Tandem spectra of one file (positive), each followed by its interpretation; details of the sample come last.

{"spectrum_id": 1, "precursor": 804.7808, "msms": {"264.2682": [2098, "C18H34N+"],"502.4980": [882, "C34H64NO+"],"522.5274": 355,"530.5251": 1334,"531.4414": 458,"575.5027": 760,"577.5195": [768, "C37H69O4+"],"786.7669": [9999, "C52H100NO3+ loss of H2O"]}}
-> Probably Cer 52:2;O3, C52H101NO4, as [M+H]+. RT = 9.9 min

{"spectrum_id": 2, "precursor": 821.7334, "msms": {"261.2236": 56,"520.4391": [95, "C32H58NO4+"],"521.4487": 244,"522.4570": 533,"523.4593": 792,"524.4678": [691, "C32H62NO4+"],"525.4770": 322,"526.4771": 191,"545.4584": 65,"546.4557": 298,"547.4585": [825, "C34H61NO4+•"],"548.4662": [1177, "C34H62NO4+"],"549.4761": [1032, "C34H63NO4+•"],"550.4832": [895, "C34H64NO4+"],"551.4957": 278,"552.4924": 241,"573.4976": 78,"574.4874": 298,"575.4934": [780, "C36H65NO4+•"],"576.4994": [1087, "C36H66NO4+"],"577.5085": [573, "C36H67NO4+•"],"578.5120": [568, "C36H68NO4+"],"579.5242": 51,"580.5219": 68,"603.5201": 101,"604.5272": [131, "C38H70NO4+"],"786.6793": 63,"804.7045": [447, "C50H94NO6+ loss of NH3"],"819.1192": 58,"821.7319": [9999, "C50H97N2O6+ precursor"]}}
-> Ion formula probably C50H97N2O6+. This ion alone may not settle the call. RT = 9.9 min

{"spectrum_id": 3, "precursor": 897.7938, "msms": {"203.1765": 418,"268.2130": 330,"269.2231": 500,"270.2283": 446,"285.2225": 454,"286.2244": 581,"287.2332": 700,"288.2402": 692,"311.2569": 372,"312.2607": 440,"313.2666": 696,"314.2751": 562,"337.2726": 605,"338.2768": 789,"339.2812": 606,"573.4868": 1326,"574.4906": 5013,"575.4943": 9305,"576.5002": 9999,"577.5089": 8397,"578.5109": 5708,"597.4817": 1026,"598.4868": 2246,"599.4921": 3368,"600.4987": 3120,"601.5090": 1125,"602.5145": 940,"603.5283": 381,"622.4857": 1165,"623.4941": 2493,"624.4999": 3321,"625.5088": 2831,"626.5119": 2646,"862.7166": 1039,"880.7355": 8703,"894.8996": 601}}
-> Ion formula probably C58H105O6+. RT = 9.9 min

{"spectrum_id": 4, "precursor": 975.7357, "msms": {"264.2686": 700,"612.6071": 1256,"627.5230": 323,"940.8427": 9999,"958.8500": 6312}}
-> Ion formula probably C63H100NaO6+. This ion alone may not settle the call. RT = 10.1 min

{"spectrum_id": 5, "precursor": 851.7798, "msms": {"549.4832": 126,"550.4890": 554,"551.4951": 1045,"552.4985": [1204, "C34H66NO4+"],"553.5071": 966,"554.5099": 698,"575.4999": [300, "C32H67N2O6+"],"576.5043": 1608,"577.5085": [3193, "C36H67NO4+•"],"578.5139": [3100, "C36H68NO4+"],"579.5242": 1090,"580.5258": 892,"605.5390": 106,"606.5463": [140, "C38H72NO4+"],"834.7603": 158,"851.7773": [9999, "C52H103N2O6+ precursor"]}}
-> Ion formula probably C52H103N2O6+. This ion alone may not settle the call. RT = 10.3 min

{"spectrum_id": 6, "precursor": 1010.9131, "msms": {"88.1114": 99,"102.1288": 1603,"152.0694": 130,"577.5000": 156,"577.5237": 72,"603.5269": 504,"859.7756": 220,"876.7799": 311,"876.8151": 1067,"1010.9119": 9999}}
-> Ion formula probably C65H120NO6+. A better scan would help confirm this. RT = 10.5 min

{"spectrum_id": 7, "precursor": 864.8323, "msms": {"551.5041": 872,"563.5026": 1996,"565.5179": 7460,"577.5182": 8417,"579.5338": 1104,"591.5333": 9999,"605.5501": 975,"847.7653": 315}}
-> Ion formula probably C55H110NO5+. Much of the strong signal is not assigned to this ion. RT = 10.7 min

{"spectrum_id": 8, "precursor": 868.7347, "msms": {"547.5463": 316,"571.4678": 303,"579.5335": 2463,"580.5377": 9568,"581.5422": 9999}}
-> Ion formula C53H99NNaO6+; adduct and structure open. This ion alone may not settle the call. RT = 10.9 min

{"spectrum_id": 9, "precursor": 1102.9928, "msms": {"549.4865": 215,"551.5039": 389,"573.4856": 242,"575.5020": 390,"577.5172": 2221,"579.5308": 272,"603.5324": 391,"801.6969": [564, "C51H93O6+"],"803.7076": [2435, "C51H95O6+"],"805.7309": [214, "C51H97O6+"],"829.7251": [3930, "C53H97O6+"],"831.7408": 157,"1085.9720": [665, "C69H129O8+ loss of NH3"],"1102.9918": [9999, "C69H132NO8+ precursor"]}}
-> Ion formula probably C69H132NO8+. RT = 11.1 min

{"spectrum_id": 10, "precursor": 942.8806, "msms": {"59.0617": 339,"88.1122": 376,"287.2336": 350,"575.4998": 320,"593.5824": 3979,"599.5027": 418,"601.5146": 414,"603.5273": 627,"619.6140": 341,"621.6148": [9999, "C41H81O3+"],"627.5325": 477,"629.5558": 484,"641.5880": [2337, "C43H77O3+"],"643.5926": 550,"643.6158": 313,"645.6257": 446,"657.5814": [770, "C43H77O4+"],"669.6159": [2817, "C45H81O3+"],"882.7747": 370,"884.7812": 355,"925.8560": [3844, "C61H113O5+ loss of NH3"]}}
-> Ion formula probably C61H116NO5+. RT = 11.4 min

{"spectrum_id": 11, "precursor": 849.6948, "msms": {"549.4882": 2660,"550.4916": 4821,"550.5627": 392,"551.5032": 1443,"552.5059": 2230,"565.5524": 367,"575.5036": 5209,"576.5080": 9999,"576.5769": 406,"577.5176": 2807,"578.5222": 4678,"593.5891": [796, "C39H77O3+"],"603.5352": 333,"604.5375": 843,"832.7500": 451}}
-> Ion formula probably C53H94NaO6+. RT = 11.4 min

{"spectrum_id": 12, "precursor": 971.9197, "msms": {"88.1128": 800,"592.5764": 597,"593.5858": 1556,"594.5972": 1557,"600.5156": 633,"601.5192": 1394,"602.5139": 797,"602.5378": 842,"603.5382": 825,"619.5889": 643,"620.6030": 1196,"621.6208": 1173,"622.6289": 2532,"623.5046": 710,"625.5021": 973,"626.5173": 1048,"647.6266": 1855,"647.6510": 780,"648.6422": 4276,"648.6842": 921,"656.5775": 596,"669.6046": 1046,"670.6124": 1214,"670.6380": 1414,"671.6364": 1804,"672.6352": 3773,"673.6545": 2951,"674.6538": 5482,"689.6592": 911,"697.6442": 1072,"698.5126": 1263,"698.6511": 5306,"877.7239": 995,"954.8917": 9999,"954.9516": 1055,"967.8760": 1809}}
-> Ion formula probably C63H120NO5+. The selected precursor is its M+1 isotope peak. RT = 11.5 min

{"spectrum_id": 13, "precursor": 1042.9664, "msms": {"547.4734": 146,"575.5005": [1410, "C37H67O4+"],"601.5193": [111, "C39H69O4+"],"603.5363": [310, "C39H71O4+"],"629.5513": [103, "C41H73O4+"],"657.5830": [83, "C43H77O4+"],"715.6573": [70, "C47H87O4+"],"717.6736": 59,"741.6733": 57,"743.6911": [947, "C49H91O4+"],"745.7020": [1395, "C49H93O4+"],"769.7010": 1671,"771.7249": [502, "C51H95O4+"],"797.7407": [135, "C53H97O4+"],"1025.9482": [323, "C67H125O6+ loss of NH3"],"1042.9751": [9999, "C67H128NO6+ precursor"]}}
-> Ion formula C67H128NO6+; adduct and structure open. RT = 11.8 min

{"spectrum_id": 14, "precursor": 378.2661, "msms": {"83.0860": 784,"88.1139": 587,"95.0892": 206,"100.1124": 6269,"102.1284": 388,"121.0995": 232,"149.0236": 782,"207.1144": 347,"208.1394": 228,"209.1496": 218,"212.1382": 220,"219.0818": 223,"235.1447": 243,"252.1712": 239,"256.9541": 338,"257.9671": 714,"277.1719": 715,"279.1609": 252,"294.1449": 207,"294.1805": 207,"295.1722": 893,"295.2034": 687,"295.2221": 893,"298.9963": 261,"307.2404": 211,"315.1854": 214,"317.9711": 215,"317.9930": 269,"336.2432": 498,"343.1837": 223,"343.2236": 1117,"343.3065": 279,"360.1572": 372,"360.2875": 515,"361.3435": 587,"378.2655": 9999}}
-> Low-mass fragments fit 102.1284 C6H16N+, 100.1124 C6H14N+, 83.0860 C6H11+. RT = 12.2 min

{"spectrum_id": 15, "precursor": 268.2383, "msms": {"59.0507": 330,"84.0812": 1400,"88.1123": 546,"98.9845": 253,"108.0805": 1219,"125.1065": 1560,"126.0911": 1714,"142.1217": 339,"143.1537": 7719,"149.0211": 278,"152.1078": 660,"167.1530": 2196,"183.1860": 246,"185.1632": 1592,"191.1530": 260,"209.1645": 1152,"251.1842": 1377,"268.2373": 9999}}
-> Tentative formulas, best first: C15H30N3O+ (61% of fragment height). Precursor loses C3H9N to 209.1645. Low-mass fragments fit 152.1078 C9H14NO+, 143.1537 C8H19N2+, 108.0805 C7H10N+, 88.1123 C5H14N+, 84.0812 C5H10N+. Possible markers: 84.0812 (lysine or pipecolate immonium). RT = 12.3 min

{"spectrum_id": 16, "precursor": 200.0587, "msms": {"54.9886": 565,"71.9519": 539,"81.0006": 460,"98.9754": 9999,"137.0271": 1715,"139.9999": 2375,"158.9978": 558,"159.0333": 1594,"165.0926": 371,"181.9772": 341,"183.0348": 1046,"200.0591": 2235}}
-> Likely calcium adduct ion: CaC7H14NO3+. RT = 12.4 min

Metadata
Source: Mus musculus
Genotype: knockout
Material: liver
Medium: high fat diet for 10 weeks
Method: QTOF positive mode
Title: Metabolomics Workbench ST000683 - GNPS - Untargeted Lipidomics for hepatic lipid profile wild type versus knockout
